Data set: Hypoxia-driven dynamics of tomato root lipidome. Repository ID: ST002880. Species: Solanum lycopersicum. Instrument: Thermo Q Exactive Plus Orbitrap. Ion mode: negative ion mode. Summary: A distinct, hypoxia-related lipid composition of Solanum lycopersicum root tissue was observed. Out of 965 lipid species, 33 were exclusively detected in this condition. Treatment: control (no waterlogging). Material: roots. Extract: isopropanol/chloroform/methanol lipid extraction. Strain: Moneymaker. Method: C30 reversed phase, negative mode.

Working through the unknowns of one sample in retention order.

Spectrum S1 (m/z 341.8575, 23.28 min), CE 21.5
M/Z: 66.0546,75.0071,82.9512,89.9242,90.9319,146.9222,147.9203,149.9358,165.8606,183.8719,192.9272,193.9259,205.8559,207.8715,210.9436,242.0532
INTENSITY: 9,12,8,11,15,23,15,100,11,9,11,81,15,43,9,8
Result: Likely inorganic or metal-containing ion.

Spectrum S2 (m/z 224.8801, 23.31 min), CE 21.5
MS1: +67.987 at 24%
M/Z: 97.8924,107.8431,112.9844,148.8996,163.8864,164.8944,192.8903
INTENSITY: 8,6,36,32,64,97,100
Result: Likely inorganic or metal-containing ion.

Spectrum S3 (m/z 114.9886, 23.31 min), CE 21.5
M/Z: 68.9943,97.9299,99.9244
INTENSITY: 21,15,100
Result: Likely inorganic or metal-containing ion. A better scan would help confirm this. The spectrum may be mixed.

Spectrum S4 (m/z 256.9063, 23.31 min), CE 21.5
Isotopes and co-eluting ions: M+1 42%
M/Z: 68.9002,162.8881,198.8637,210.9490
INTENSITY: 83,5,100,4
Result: Likely inorganic or metal-containing ion.

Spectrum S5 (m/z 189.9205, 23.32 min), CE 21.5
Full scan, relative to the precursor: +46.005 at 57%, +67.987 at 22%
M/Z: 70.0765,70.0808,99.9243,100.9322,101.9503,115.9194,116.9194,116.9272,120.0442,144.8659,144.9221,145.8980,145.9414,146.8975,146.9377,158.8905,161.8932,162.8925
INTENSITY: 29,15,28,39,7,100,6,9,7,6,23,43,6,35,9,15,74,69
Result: Likely inorganic or metal-containing ion.

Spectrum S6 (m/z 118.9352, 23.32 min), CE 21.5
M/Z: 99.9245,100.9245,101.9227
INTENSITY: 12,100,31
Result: Likely inorganic or metal-containing ion. A better scan would help confirm this. The spectrum may be mixed.

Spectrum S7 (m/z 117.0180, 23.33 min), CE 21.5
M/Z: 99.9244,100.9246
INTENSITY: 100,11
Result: Likely inorganic or metal-containing ion. A better scan would help confirm this. The spectrum may be mixed.

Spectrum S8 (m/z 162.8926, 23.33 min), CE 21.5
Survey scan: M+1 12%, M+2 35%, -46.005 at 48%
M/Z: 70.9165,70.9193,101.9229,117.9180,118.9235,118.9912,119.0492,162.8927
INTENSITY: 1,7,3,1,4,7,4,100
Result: Likely inorganic or metal-containing ion. A better scan would help confirm this.
